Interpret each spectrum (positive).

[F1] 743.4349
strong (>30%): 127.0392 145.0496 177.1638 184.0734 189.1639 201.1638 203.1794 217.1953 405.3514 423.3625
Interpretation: By mass alone: 127.0392 C6H7O3+. Candidate ion formulas, none certain: C42H63O11+ (score 0.19, explains 100%). Elutes at 429 s.

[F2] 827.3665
strong (>30%): 827.3654 [precursor]
medium (5-30%): 191.0315 [C8H8NaO4+] 251.0529 [C10H12NaO6+] 413.1795 [C18H30NaO9+] 437.1790 [C20H30NaO9+] 455.1899 [C20H32NaO10+]
weak (<5%): 109.0287 [C6H5O2+] 169.0498 [C8H9O4+] 184.0736 [C9H12O4+•] 395.1687 [C18H28NaO8+]
Interpretation: Likely formula C38H60O18 ([M+Na]+, ion C38H60NaO18+). (p = 0.86). Elutes at 429 s.

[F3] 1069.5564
strong (>30%): 145.0496 [C6H9O4+] 423.3621 [C30H47O+]
medium (5-30%): 85.0290 [C4H5O2+] 127.0391 [C6H7O3+] 141.0183 [C6H5O4+] 201.1639 [C15H21+] 203.1795 [C15H23+] 217.1950 [C16H25+] 405.3517 [C30H45+] 581.3836
Interpretation: Likely Soyasaponin bg, CC1=C(O)C(=O)CC(OC2CC(C)(C)CC3C4=CCC5C6(C)CCC(OC7OC(C(=O)O)C(O)C(O)C7OC7OC(CO)C(O)C(O)C7OC7OC(C)C(O)C(O)C7O)C(C)(CO)C6CCC5(C)C4(C)CCC23C)O1 or a close isomer (C54H84O21, [M+H]+). (p = 0.81). Elutes at 429 s.
Structure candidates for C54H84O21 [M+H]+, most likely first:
  Soyasaponin bg, CC1=C(O)C(=O)CC(OC2CC(C)(C)CC3C4=CCC5C6(C)CCC(OC7OC(C(=O)O)C(O)C(O)C7OC7OC(CO)C(O)C(O)C7OC7OC(C)C(O)C(O)C7O)C(C)(CO)C6CCC5(C)C4(C)CCC23C)O1 18%
  not listed 82%

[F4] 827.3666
strong (>30%): 827.3650 [precursor]
medium (5-30%): 191.0318 [C8H8NaO4+] 251.0526 [C10H12NaO6+] 413.1767 [C27H25O4+] 437.1787 [C20H30NaO9+] 455.1893 [C20H32NaO10+]
weak (<5%): 109.0287 [C6H5O2+] 169.0495 [C8H9O4+] 293.0638 [C12H14NaO7+] 395.1668 [C18H28NaO8+]
Interpretation: Likely formula C38H60O18 ([M+Na]+, ion C38H60NaO18+). (p = 0.85). Elutes at 430 s.

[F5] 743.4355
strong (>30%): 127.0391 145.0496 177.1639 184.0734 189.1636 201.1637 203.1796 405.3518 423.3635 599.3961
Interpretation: By mass alone: 127.0391 C6H7O3+. Candidate ion formulas, none certain: C42H63O11+ (score 0.49, explains 100%). Elutes at 430 s.

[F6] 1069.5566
strong (>30%): 145.0496 [C6H9O4+] 423.3623 [C30H47O+]
medium (5-30%): 85.0290 [C4H5O2+] 127.0392 [C6H7O3+] 141.0183 [C6H5O4+] 201.1638 [C15H21+] 203.1795 [C15H23+] 217.1952 [C16H25+] 405.3517 [C30H45+] 581.3845
Interpretation: Likely Soyasaponin bg, CC1=C(O)C(=O)CC(OC2CC(C)(C)CC3C4=CCC5C6(C)CCC(OC7OC(C(=O)O)C(O)C(O)C7OC7OC(CO)C(O)C(O)C7OC7OC(C)C(O)C(O)C7O)C(C)(CO)C6CCC5(C)C4(C)CCC23C)O1 or a close isomer (C54H84O21, [M+H]+). (p = 0.81). Elutes at 430 s.
Structure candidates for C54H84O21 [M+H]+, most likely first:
  Soyasaponin bg, CC1=C(O)C(=O)CC(OC2CC(C)(C)CC3C4=CCC5C6(C)CCC(OC7OC(C(=O)O)C(O)C(O)C7OC7OC(CO)C(O)C(O)C7OC7OC(C)C(O)C(O)C7O)C(C)(CO)C6CCC5(C)C4(C)CCC23C)O1 18%
  not listed 82%

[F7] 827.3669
strong (>30%): 827.3651 [precursor]
medium (5-30%): 191.0315 [C8H8NaO4+] 251.0534 [C10H12NaO6+] 413.1801 437.1788 [C20H30NaO9+] 455.1897 [C20H32NaO10+]
weak (<5%): 109.1014 [C8H13+] 169.0492 [C8H9O4+] 184.0730 [C9H12O4+•] 395.1671 [C18H28NaO8+]
Interpretation: Likely formula C38H60O18 ([M+Na]+, ion C38H60NaO18+). (p = 0.86). Elutes at 431 s.

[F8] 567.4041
strong (>30%): 95.0860 [C7H11+] 127.0391 [C6H7O3+] 145.0496 [C6H9O4+] 149.1326 [C11H17+] 201.1640 [C15H21+] 203.1795 [C15H23+] 217.1953 [C16H25+] 423.3620 [C30H47O+]
medium (5-30%): 109.1015 [C8H13+] 189.1640 [C14H21+]
Interpretation: Tentative composition C36H55O5+. Class: Prenol lipids. (p = 0.84). Elutes at 431 s.

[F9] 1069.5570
strong (>30%): 145.0496 [C6H9O4+] 423.3622 [C30H47O+]
medium (5-30%): 85.0290 [C4H5O2+] 127.0391 [C6H7O3+] 129.0547 [C6H9O3+] 141.0182 [C6H5O4+] 201.1637 [C15H21+] 203.1795 [C15H23+] 217.1951 [C16H25+] 405.3515 [C30H45+]
Interpretation: Likely Soyasaponin bg, CC1=C(O)C(=O)CC(OC2CC(C)(C)CC3C4=CCC5C6(C)CCC(OC7OC(C(=O)O)C(O)C(O)C7OC7OC(CO)C(O)C(O)C7OC7OC(C)C(O)C(O)C7O)C(C)(CO)C6CCC5(C)C4(C)CCC23C)O1 or a close isomer (C54H84O21, [M+H]+). (p = 0.81). Elutes at 432 s.
Structure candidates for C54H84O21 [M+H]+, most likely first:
  Soyasaponin bg, CC1=C(O)C(=O)CC(OC2CC(C)(C)CC3C4=CCC5C6(C)CCC(OC7OC(C(=O)O)C(O)C(O)C7OC7OC(CO)C(O)C(O)C7OC7OC(C)C(O)C(O)C7O)C(C)(CO)C6CCC5(C)C4(C)CCC23C)O1 18%
  not listed 82%

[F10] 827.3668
strong (>30%): 827.3647 [precursor]
medium (5-30%): 191.0315 [C8H8NaO4+] 251.0532 [C10H12NaO6+] 413.1775 [C18H30NaO9+] 437.1785 [C20H30NaO9+] 455.1891 [C20H32NaO10+]
weak (<5%): 109.0287 [C6H5O2+] 169.0496 [C8H9O4+] 293.0629 [C12H14NaO7+] 395.1691
Interpretation: Likely formula C38H60O18 ([M+Na]+, ion C38H60NaO18+). (p = 0.86). Elutes at 433 s.

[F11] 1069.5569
strong (>30%): 145.0496 [C6H9O4+] 423.3621 [C30H47O+]
medium (5-30%): 85.0290 [C4H5O2+] 127.0391 [C6H7O3+] 141.0182 [C6H5O4+] 177.1638 [C13H21+] 201.1638 [C15H21+] 203.1795 [C15H23+] 217.1950 [C16H25+] 405.3516 [C30H45+]
Interpretation: Likely Soyasaponin bg, CC1=C(O)C(=O)CC(OC2CC(C)(C)CC3C4=CCC5C6(C)CCC(OC7OC(C(=O)O)C(O)C(O)C7OC7OC(CO)C(O)C(O)C7OC7OC(C)C(O)C(O)C7O)C(C)(CO)C6CCC5(C)C4(C)CCC23C)O1 or a close isomer (C54H84O21, [M+H]+). (p = 0.81). Elutes at 433 s.
Structure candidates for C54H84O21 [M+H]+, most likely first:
  Soyasaponin bg, CC1=C(O)C(=O)CC(OC2CC(C)(C)CC3C4=CCC5C6(C)CCC(OC7OC(C(=O)O)C(O)C(O)C7OC7OC(CO)C(O)C(O)C7OC7OC(C)C(O)C(O)C7O)C(C)(CO)C6CCC5(C)C4(C)CCC23C)O1 18%
  not listed 82%

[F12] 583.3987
strong (>30%): 145.0496 [C6H9O4+] 217.1949 [C16H25+] 439.3568 [C30H47O2+]
medium (5-30%): 85.0290 [C4H5O2+] 95.0861 [C7H11+] 101.0237 [C4H5O3+] 109.1015 [C8H13+] 177.1639 [C13H21+] 203.1795 [C15H23+] 421.3468 [C30H45O+]
Interpretation: Tentative composition C36H55O6+. (p = 0.77). Elutes at 434 s.

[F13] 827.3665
strong (>30%): 827.3641 [precursor]
medium (5-30%): 191.0316 [C8H8NaO4+] 251.0529 [C10H12NaO6+] 413.1808 [C20H29O9+] 437.1790 [C20H30NaO9+] 455.1882 [C20H32NaO10+]
weak (<5%): 169.0497 [C8H9O4+] 184.0736 [C9H12O4+•] 293.0645 [C12H14NaO7+] 395.1673 [C18H28NaO8+]
Interpretation: Likely formula C38H60O18 ([M+Na]+, ion C38H60NaO18+). (p = 0.85). Elutes at 434 s.

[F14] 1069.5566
strong (>30%): 145.0496 [C6H9O4+] 423.3621 [C30H47O+]
medium (5-30%): 85.0290 [C4H5O2+] 127.0391 [C6H7O3+] 129.0547 [C6H9O3+] 141.0183 [C6H5O4+] 201.1638 [C15H21+] 203.1795 [C15H23+] 217.1951 [C16H25+] 405.3517 [C30H45+]
Interpretation: Likely Soyasaponin bg, CC1=C(O)C(=O)CC(OC2CC(C)(C)CC3C4=CCC5C6(C)CCC(OC7OC(C(=O)O)C(O)C(O)C7OC7OC(CO)C(O)C(O)C7OC7OC(C)C(O)C(O)C7O)C(C)(CO)C6CCC5(C)C4(C)CCC23C)O1 or a close isomer (C54H84O21, [M+H]+). (p = 0.81). Elutes at 434 s.
Structure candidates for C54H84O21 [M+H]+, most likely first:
  Soyasaponin bg, CC1=C(O)C(=O)CC(OC2CC(C)(C)CC3C4=CCC5C6(C)CCC(OC7OC(C(=O)O)C(O)C(O)C7OC7OC(CO)C(O)C(O)C7OC7OC(C)C(O)C(O)C7O)C(C)(CO)C6CCC5(C)C4(C)CCC23C)O1 18%
  not listed 82%

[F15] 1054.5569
strong (>30%): 85.0290 [C4H5O2+] 129.0547 [C6H9O3+] 145.0496 [C6H9O4+] 421.3465 [C30H45O+] 439.3572 [C30H47O2+]
medium (5-30%): 97.0289 [C5H5O2+] 111.0444 [C6H7O2+] 147.0653 [C6H11O4+] 217.1951 [C16H25+] 225.0755 [C11H13O5+]
Interpretation: Likely formula C53H80O20 ([M+NH4]+, ion C53H84NO20+). (p = 0.78). Elutes at 434 s.

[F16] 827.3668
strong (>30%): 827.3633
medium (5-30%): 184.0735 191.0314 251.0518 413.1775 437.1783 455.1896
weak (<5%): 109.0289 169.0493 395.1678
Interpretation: By mass alone: 109.0289 C6H5O2+. Elutes at 435 s.

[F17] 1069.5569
strong (>30%): 145.0496 [C6H9O4+] 423.3621 [C30H47O+]
medium (5-30%): 85.0290 [C4H5O2+] 127.0391 [C6H7O3+] 141.0182 [C6H5O4+] 201.1638 [C15H21+] 203.1795 [C15H23+] 217.1952 [C16H25+] 405.3516 [C30H45+] 581.3837
Interpretation: Likely Soyasaponin bg, CC1=C(O)C(=O)CC(OC2CC(C)(C)CC3C4=CCC5C6(C)CCC(OC7OC(C(=O)O)C(O)C(O)C7OC7OC(CO)C(O)C(O)C7OC7OC(C)C(O)C(O)C7O)C(C)(CO)C6CCC5(C)C4(C)CCC23C)O1 or a close isomer (C54H84O21, [M+H]+). (p = 0.81). Elutes at 436 s.
Structure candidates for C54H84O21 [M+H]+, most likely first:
  Soyasaponin bg, CC1=C(O)C(=O)CC(OC2CC(C)(C)CC3C4=CCC5C6(C)CCC(OC7OC(C(=O)O)C(O)C(O)C7OC7OC(CO)C(O)C(O)C7OC7OC(C)C(O)C(O)C7O)C(C)(CO)C6CCC5(C)C4(C)CCC23C)O1 18%
  not listed 82%

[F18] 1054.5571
strong (>30%): 85.0290 [C4H5O2+] 129.0548 [C6H9O3+] 145.0496 [C6H9O4+] 421.3464 [C30H45O+] 439.3571 [C30H47O2+]
medium (5-30%): 97.0289 [C5H5O2+] 127.0392 [C6H7O3+] 147.0651 [C6H11O4+] 217.1951 [C16H25+] 225.0757 [C11H13O5+]
Interpretation: Likely formula C53H80O20 ([M+NH4]+, ion C53H84NO20+). (p = 0.78). Elutes at 436 s.

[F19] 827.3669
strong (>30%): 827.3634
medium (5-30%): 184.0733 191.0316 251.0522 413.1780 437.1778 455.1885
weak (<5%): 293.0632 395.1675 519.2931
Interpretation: Not annotated. Elutes at 436 s.

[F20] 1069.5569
strong (>30%): 145.0496 [C6H9O4+] 423.3622 [C30H47O+]
medium (5-30%): 85.0290 [C4H5O2+] 127.0392 [C6H7O3+] 129.0547 [C6H9O3+] 141.0183 [C6H5O4+] 201.1638 [C15H21+] 203.1796 [C15H23+] 217.1949 [C16H25+] 405.3518 [C30H45+]
Interpretation: Likely Soyasaponin bg, CC1=C(O)C(=O)CC(OC2CC(C)(C)CC3C4=CCC5C6(C)CCC(OC7OC(C(=O)O)C(O)C(O)C7OC7OC(CO)C(O)C(O)C7OC7OC(C)C(O)C(O)C7O)C(C)(CO)C6CCC5(C)C4(C)CCC23C)O1 or a close isomer (C54H84O21, [M+H]+). (p = 0.81). Elutes at 437 s.
Structure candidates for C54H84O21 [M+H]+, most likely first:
  Soyasaponin bg, CC1=C(O)C(=O)CC(OC2CC(C)(C)CC3C4=CCC5C6(C)CCC(OC7OC(C(=O)O)C(O)C(O)C7OC7OC(CO)C(O)C(O)C7OC7OC(C)C(O)C(O)C7O)C(C)(CO)C6CCC5(C)C4(C)CCC23C)O1 18%
  not listed 82%

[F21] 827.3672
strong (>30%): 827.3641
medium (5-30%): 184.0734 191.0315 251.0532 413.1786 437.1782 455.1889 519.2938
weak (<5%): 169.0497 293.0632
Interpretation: By mass alone: 169.0497 C8H9O4+. Elutes at 438 s.

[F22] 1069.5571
strong (>30%): 423.3621 [C30H47O+]
medium (5-30%): 85.0290 [C4H5O2+] 127.0391 [C6H7O3+] 141.0182 [C6H5O4+] 145.0496 [C6H9O4+] 201.1638 [C15H21+] 203.1795 [C15H23+] 217.1950 [C16H25+] 405.3512 [C30H45+] 599.3940 [C36H55O7+]
Interpretation: Likely Soyasaponin bg, CC1=C(O)C(=O)CC(OC2CC(C)(C)CC3C4=CCC5C6(C)CCC(OC7OC(C(=O)O)C(O)C(O)C7OC7OC(CO)C(O)C(O)C7OC7OC(C)C(O)C(O)C7O)C(C)(CO)C6CCC5(C)C4(C)CCC23C)O1 or a close isomer (C54H84O21, [M+H]+). (p = 0.86). Elutes at 438 s.
Structure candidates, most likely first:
  Soyasaponin bg, CC1=C(O)C(=O)CC(OC2CC(C)(C)CC3C4=CCC5C6(C)CCC(OC7OC(C(=O)O)C(O)C(O)C7OC7OC(CO)C(O)C(O)C7OC7OC(C)C(O)C(O)C7O)C(C)(CO)C6CCC5(C)C4(C)CCC23C)O1 as [M+H]+ 20%
  Primulic acid, CC1OC(OC2C(OC3CCC4(C)C(CCC5(C)C4CC=C4C6CC(C)(C)CCC6(CO)C(O)CC45C)C3(C)C)OC(C(=O)O)C(OC3OC(COC4OC(CO)C(O)C(O)C4O)C(O)C(O)C3O)C2O)C(O)C(O)C1O as [M+H-2H2O]+ 3%
  not listed 77%

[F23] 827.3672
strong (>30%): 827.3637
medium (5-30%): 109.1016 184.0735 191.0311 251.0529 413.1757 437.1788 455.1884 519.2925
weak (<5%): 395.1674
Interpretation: By mass alone: 109.1016 C8H13+. Elutes at 439 s.

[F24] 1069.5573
strong (>30%): 145.0496 [C6H9O4+] 423.3622 [C30H47O+]
medium (5-30%): 85.0290 [C4H5O2+] 127.0391 [C6H7O3+] 129.0548 [C6H9O3+] 141.0183 [C6H5O4+] 201.1637 [C15H21+] 203.1794 [C15H23+] 217.1951 [C16H25+] 405.3517 [C30H45+]
Interpretation: Likely Soyasaponin bg, CC1=C(O)C(=O)CC(OC2CC(C)(C)CC3C4=CCC5C6(C)CCC(OC7OC(C(=O)O)C(O)C(O)C7OC7OC(CO)C(O)C(O)C7OC7OC(C)C(O)C(O)C7O)C(C)(CO)C6CCC5(C)C4(C)CCC23C)O1 or a close isomer (C54H84O21, [M+H]+). (p = 0.81). Elutes at 439 s.
Structure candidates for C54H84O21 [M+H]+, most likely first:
  Soyasaponin bg, CC1=C(O)C(=O)CC(OC2CC(C)(C)CC3C4=CCC5C6(C)CCC(OC7OC(C(=O)O)C(O)C(O)C7OC7OC(CO)C(O)C(O)C7OC7OC(C)C(O)C(O)C7O)C(C)(CO)C6CCC5(C)C4(C)CCC23C)O1 18%
  not listed 82%

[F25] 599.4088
strong (>30%): 165.0911 [C10H13O2+] 221.1536 [C14H21O2+] 599.4106 [precursor]
medium (5-30%): 95.0860 [C7H11+] 119.0859 [C9H11+] 121.1014 [C9H13+] 133.1013 [C10H13+] 203.1432 [C14H19O+] 247.1693 [C16H23O2+] 507.3480 [C33H47O4+ (C7H8 lost)]
Interpretation: Tentative composition C40H55O4+. (p = 0.81). Elutes at 440 s.

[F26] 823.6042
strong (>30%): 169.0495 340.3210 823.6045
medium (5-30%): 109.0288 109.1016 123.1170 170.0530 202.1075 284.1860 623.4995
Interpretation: By mass alone: 123.1170 C9H15+, 109.1016 C8H13+, 109.0288 C6H5O2+. Elutes at 440 s.

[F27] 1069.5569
strong (>30%): 145.0496 [C6H9O4+] 423.3623 [C30H47O+]
medium (5-30%): 85.0290 [C4H5O2+] 127.0392 [C6H7O3+] 141.0182 [C6H5O4+] 201.1638 [C15H21+] 203.1796 [C15H23+] 217.1950 [C16H25+] 365.3206 [C27H41+] 405.3517 [C30H45+]
Interpretation: Likely Soyasaponin bg, CC1=C(O)C(=O)CC(OC2CC(C)(C)CC3C4=CCC5C6(C)CCC(OC7OC(C(=O)O)C(O)C(O)C7OC7OC(CO)C(O)C(O)C7OC7OC(C)C(O)C(O)C7O)C(C)(CO)C6CCC5(C)C4(C)CCC23C)O1 or a close isomer (C54H84O21, [M+H]+). (p = 0.86). Elutes at 441 s.
Structure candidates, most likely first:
  Soyasaponin bg, CC1=C(O)C(=O)CC(OC2CC(C)(C)CC3C4=CCC5C6(C)CCC(OC7OC(C(=O)O)C(O)C(O)C7OC7OC(CO)C(O)C(O)C7OC7OC(C)C(O)C(O)C7O)C(C)(CO)C6CCC5(C)C4(C)CCC23C)O1 as [M+H]+ 21%
  Primulic acid, CC1OC(OC2C(OC3CCC4(C)C(CCC5(C)C4CC=C4C6CC(C)(C)CCC6(CO)C(O)CC45C)C3(C)C)OC(C(=O)O)C(OC3OC(COC4OC(CO)C(O)C(O)C4O)C(O)C(O)C3O)C2O)C(O)C(O)C1O as [M+H-2H2O]+ 3%
  not listed 76%

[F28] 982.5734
strong (>30%): 69.0706 [C5H9+] 81.0704 [C6H9+] 93.0704 [C7H9+] 95.0860 [C7H11+] 107.0857 [C8H11+] 133.1012 [C10H13+] 135.0806 [C9H11O+] 159.1168 [C12H15+] 543.3693 [C33H51O6+] 607.3511
Interpretation: [M+NH4]+ of C51H80O17; a weak lead is arabidopside D, CCC=CCC1C(=O)C=CC1CCCCCCCC(=O)OCC(COC1OC(COC2OC(CO)C(O)C(O)C2O)C(O)C(O)C1O)OC(=O)CCCCCCCC1C=CC(=O)C1CC=CCC or something close to it. (p = 0.51). Elutes at 441 s.
Structure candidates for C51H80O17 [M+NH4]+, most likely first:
  arabidopside D, CCC=CCC1C(=O)C=CC1CCCCCCCC(=O)OCC(COC1OC(COC2OC(CO)C(O)C(O)C2O)C(O)C(O)C1O)OC(=O)CCCCCCCC1C=CC(=O)C1CC=CCC 29%
  not listed 71%

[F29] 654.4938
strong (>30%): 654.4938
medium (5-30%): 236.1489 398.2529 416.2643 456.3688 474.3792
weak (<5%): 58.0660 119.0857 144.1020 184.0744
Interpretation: Candidate ion formulas, none certain: C37H68NO8+ (score 0.84, explains 86%). Under C37H68NO8+: fragment formulas: 474.3792 C26H52NO6+, 456.3688 C26H50NO5+, 416.2643 C21H38NO7+, 398.2529 C21H36NO6+, 236.1489 C10H22NO5+, 144.1020 C7H14NO2+, 119.0857 C9H11+, 58.0660 C3H8N+. Elutes at 442 s.

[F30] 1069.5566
strong (>30%): 145.0497 [C6H9O4+] 423.3622 [C30H47O+]
medium (5-30%): 85.0290 [C4H5O2+] 127.0392 [C6H7O3+] 141.0183 [C6H5O4+] 177.1637 [C13H21+] 201.1640 [C15H21+] 203.1793 [C15H23+] 217.1952 [C16H25+] 405.3518 [C30H45+]
Interpretation: Likely Soyasaponin bg, CC1=C(O)C(=O)CC(OC2CC(C)(C)CC3C4=CCC5C6(C)CCC(OC7OC(C(=O)O)C(O)C(O)C7OC7OC(CO)C(O)C(O)C7OC7OC(C)C(O)C(O)C7O)C(C)(CO)C6CCC5(C)C4(C)CCC23C)O1 or a close isomer (C54H84O21, [M+H]+). (p = 0.81). Elutes at 442 s.
Structure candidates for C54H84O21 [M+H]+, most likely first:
  Soyasaponin bg, CC1=C(O)C(=O)CC(OC2CC(C)(C)CC3C4=CCC5C6(C)CCC(OC7OC(C(=O)O)C(O)C(O)C7OC7OC(CO)C(O)C(O)C7OC7OC(C)C(O)C(O)C7O)C(C)(CO)C6CCC5(C)C4(C)CCC23C)O1 18%
  not listed 82%

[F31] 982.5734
strong (>30%): 81.0705 [C6H9+] 93.0704 [C7H9+] 95.0861 [C7H11+] 135.0803 [C9H11O+] 149.1325 [C11H17+] 159.1169 [C12H15+] 269.1737 463.3049 [C27H43O6+] 543.3687 [C33H51O6+] 607.3491 [C33H51O10+]
Interpretation: [M+NH4]+ of C51H80O17; a weak lead is arabidopside D, CCC=CCC1C(=O)C=CC1CCCCCCCC(=O)OCC(COC1OC(COC2OC(CO)C(O)C(O)C2O)C(O)C(O)C1O)OC(=O)CCCCCCCC1C=CC(=O)C1CC=CCC or something close to it. (p = 0.51). Elutes at 442 s.
Structure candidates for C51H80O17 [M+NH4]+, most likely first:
  arabidopside D, CCC=CCC1C(=O)C=CC1CCCCCCCC(=O)OCC(COC1OC(COC2OC(CO)C(O)C(O)C2O)C(O)C(O)C1O)OC(=O)CCCCCCCC1C=CC(=O)C1CC=CCC 29%
  not listed 71%

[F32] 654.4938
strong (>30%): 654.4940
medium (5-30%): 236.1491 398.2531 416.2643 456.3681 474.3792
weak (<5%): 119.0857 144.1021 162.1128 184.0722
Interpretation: Candidate ion formulas, none certain: C37H68NO8+ (score 0.86, explains 93%). If right, neutral C37H67NO8, [M+H]+. Under C37H68NO8+: main product ions: 474.3792 C26H52NO6+, 456.3681 C26H50NO5+, 416.2643 C21H38NO7+, 398.2531 C21H36NO6+, 236.1491 C10H22NO5+, 144.1021 C7H14NO2+, 119.0857 C9H11+. Elutes at 443 s.

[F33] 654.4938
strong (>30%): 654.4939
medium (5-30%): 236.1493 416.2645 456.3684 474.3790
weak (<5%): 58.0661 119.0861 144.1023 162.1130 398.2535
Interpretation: Candidate ion formulas, none certain: C37H68NO8+ (score 0.83, explains 95%). If right, neutral C37H67NO8, [M+H]+. Under C37H68NO8+: assigned ions: 474.3790 C26H52NO6+, 456.3684 C26H50NO5+, 416.2645 C21H38NO7+, 398.2535 C21H36NO6+, 236.1493 C10H22NO5+, 162.1130 C7H16NO3+, 144.1023 C7H14NO2+, 119.0861 C9H11+. Elutes at 444 s.

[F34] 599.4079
strong (>30%): 165.0911 [C10H13O2+] 221.1536 [C14H21O2+] 599.4103 [precursor]
medium (5-30%): 121.1014 [C9H13+] 203.1432 [C14H19O+] 247.1694 [C16H23O2+] 275.2012 [C18H27O2+] 287.2009 [C19H27O2+] 307.2271 [C19H31O3+] 427.2845 [C27H39O4+]
Interpretation: Tentative composition C40H55O4+. Class: Prenol lipids. (p = 0.76). Elutes at 445 s.

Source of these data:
Organism listed for the study: Viridiplantae
Mass spectrometer: Orbitrap Fusion
Sample metadata: setting: botanical garden, adult live plants
Data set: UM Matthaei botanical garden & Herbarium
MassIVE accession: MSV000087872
